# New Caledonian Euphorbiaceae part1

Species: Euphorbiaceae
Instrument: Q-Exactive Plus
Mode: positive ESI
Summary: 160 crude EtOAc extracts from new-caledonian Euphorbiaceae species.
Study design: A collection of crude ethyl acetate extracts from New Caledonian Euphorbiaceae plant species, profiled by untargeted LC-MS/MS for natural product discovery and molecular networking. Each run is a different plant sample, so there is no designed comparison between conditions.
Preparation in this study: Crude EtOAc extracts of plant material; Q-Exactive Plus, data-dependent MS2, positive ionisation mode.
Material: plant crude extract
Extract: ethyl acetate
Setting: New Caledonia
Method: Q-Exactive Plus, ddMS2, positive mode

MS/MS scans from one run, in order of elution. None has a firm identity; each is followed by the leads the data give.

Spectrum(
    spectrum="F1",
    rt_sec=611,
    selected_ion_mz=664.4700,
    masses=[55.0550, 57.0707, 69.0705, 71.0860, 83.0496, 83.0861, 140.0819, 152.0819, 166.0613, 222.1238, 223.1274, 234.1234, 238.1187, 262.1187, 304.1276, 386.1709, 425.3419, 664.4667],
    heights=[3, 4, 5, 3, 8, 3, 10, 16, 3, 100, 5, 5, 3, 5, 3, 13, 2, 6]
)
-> Fragments with one fitting formula: 152.0819 C7H10N3O+, 140.0819 C6H10N3O+, 83.0496 C5H7O+, 69.0705 C5H9+.

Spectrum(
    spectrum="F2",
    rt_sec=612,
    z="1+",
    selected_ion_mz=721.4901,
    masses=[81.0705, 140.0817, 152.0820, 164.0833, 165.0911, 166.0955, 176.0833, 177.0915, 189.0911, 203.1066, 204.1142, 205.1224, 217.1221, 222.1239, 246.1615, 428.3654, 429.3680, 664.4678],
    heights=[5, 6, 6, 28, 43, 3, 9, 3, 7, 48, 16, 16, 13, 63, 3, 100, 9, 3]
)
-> Fragments with one fitting formula: 152.0820 C7H10N3O+, 140.0817 C6H10N3O+.

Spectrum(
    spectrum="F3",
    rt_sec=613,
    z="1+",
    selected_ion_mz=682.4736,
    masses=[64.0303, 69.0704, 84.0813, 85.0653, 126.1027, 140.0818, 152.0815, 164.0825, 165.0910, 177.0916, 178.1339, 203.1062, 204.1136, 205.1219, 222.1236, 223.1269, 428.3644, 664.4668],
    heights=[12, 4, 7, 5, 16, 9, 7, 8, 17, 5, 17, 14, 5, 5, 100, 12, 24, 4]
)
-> Fragments with one fitting formula: 152.0815 C7H10N3O+, 140.0818 C6H10N3O+, 84.0813 C5H10N+.

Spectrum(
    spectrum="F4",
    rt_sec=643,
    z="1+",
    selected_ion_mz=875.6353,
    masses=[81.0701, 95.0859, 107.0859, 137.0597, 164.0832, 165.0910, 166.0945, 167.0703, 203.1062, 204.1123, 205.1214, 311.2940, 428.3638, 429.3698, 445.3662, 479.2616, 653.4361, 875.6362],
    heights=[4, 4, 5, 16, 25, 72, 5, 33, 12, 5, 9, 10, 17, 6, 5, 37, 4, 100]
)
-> Fragments with one fitting formula: 107.0859 C8H11+, 95.0859 C7H11+, 81.0701 C6H9+.
